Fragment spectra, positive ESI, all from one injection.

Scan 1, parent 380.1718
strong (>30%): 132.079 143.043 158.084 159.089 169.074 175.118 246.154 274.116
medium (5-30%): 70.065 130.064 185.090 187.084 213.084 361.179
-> By mass alone: 70.065 C4H8N+. Retention 186 s.

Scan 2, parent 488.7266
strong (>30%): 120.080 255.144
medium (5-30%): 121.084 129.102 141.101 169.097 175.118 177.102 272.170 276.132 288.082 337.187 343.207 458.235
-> By mass alone: 129.102 C6H13N2O+, 120.080 C8H10N+. Retention 177 s.

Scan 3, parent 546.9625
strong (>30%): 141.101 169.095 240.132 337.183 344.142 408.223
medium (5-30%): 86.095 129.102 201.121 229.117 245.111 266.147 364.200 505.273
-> By mass alone: 86.095 C5H12N+. Retention 184 s.

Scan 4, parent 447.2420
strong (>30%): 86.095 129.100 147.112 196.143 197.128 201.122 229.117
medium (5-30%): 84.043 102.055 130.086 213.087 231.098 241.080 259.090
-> By mass alone: 102.055 C4H8NO2+, 86.095 C5H12N+. Retention 183 s.

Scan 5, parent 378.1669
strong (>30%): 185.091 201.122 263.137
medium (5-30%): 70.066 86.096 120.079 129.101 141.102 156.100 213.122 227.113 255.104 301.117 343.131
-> By mass alone: 141.102 C7H13N2O+, 86.096 C5H12N+, 70.066 C4H8N+. Retention 180 s.

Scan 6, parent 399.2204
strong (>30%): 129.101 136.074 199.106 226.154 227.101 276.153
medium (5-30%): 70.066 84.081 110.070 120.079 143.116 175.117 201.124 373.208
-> By mass alone: 84.081 C5H10N+, 70.066 C4H8N+. Retention 186 s.

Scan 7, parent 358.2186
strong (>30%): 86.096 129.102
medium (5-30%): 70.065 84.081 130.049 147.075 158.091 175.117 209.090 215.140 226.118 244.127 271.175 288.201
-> By mass alone: 86.096 C5H12N+, 84.081 C5H10N+, 70.065 C4H8N+. Retention 179 s.

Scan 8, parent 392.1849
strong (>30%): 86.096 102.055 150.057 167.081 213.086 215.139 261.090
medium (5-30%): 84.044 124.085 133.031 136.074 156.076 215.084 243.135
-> Tentatively Ile-Met-Glu, CCC(C)C(N)C(=O)NC(CCSC)C(=O)NC(CCC(=O)O)C(=O)O or a related isomer (C16H29N3O6S, [M+H]+). Class: Polypeptides. Retention 175 s.
Annotated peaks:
  m/z 84.044 C4H6NO+
  m/z 86.096 C5H12N+
  m/z 102.055 C4H8NO2+
  m/z 133.031 C5H9O2S+
  m/z 150.057 C5H12NO2S+
  m/z 156.076 C6H10N3O2+
  m/z 167.081 C8H11N2O2+
  m/z 213.086 C9H13N2O4+
  m/z 215.084 C9H15N2O2S+
  m/z 215.139 C10H19N2O3+
  m/z 243.135 C14H17N3O+•
  m/z 261.090 C10H17N2O4S+

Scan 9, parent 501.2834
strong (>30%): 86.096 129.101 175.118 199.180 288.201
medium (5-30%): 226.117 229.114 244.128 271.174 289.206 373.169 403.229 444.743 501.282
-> By mass alone: 86.096 C5H12N+. Retention 179 s.

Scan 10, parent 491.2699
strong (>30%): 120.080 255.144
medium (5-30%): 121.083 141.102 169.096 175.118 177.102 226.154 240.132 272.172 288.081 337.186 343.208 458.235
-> By mass alone: 141.102 C7H13N2O+, 120.080 C8H10N+. Retention 178 s.

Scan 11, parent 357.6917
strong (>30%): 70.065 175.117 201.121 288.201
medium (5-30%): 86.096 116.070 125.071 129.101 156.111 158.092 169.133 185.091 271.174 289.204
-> By mass alone: 125.071 C6H9N2O+, 116.070 C5H10NO2+, 86.096 C5H12N+, 70.065 C4H8N+. Retention 183 s.

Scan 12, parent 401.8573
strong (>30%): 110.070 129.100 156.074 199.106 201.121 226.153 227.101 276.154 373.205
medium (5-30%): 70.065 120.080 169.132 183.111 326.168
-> By mass alone: 120.080 C8H10N+, 70.065 C4H8N+. Retention 184 s.

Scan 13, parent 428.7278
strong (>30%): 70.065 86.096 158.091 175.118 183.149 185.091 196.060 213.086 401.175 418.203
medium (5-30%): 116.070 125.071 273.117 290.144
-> By mass alone: 116.070 C5H10NO2+, 86.096 C5H12N+, 70.065 C4H8N+. Retention 180 s.

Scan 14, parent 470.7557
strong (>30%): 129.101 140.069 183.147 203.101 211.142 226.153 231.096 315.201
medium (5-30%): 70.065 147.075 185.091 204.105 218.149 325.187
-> By mass alone: 70.065 C4H8N+. Retention 182 s.

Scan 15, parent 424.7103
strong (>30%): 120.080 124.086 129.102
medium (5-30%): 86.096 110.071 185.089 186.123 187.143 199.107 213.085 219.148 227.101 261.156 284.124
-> By mass alone: 129.102 C6H13N2O+, 124.086 C6H10N3+, 120.080 C8H10N+, 110.071 C5H8N3+, 86.096 C5H12N+. Retention 177 s.

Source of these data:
Source given for the study: food metagenome
Instrument: maXis
Method: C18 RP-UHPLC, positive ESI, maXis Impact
Strain: conventional ground beef
Extract: ethanol-water (19:1)
Material: ground meat
Title: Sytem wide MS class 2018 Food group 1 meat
Tags: meat, food, GFOP
